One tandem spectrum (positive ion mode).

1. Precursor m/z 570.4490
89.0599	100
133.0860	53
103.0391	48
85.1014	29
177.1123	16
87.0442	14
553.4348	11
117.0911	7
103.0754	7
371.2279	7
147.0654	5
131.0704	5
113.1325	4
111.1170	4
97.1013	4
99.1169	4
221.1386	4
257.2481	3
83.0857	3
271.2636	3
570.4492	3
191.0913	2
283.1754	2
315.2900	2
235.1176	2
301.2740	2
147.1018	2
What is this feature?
Low-mass fragments fit 133.0860 C6H13O3+, 117.0911 C6H13O2+, 103.0754 C5H11O2+, 103.0391 C4H7O3+, 89.0599 C4H9O2+, 87.0442 C4H7O2+, 85.1014 C6H13+. Possible markers: 133.0860 (polyethylene glycol unit), 89.0599 (polyethylene glycol unit). Retention 394 s.

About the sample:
Study organism: Homo sapiens
MS platform: Q Exactive
This injection: setting: house; extract: ethanol; material: surface swab
Data set: Homechem LCMS data
Repository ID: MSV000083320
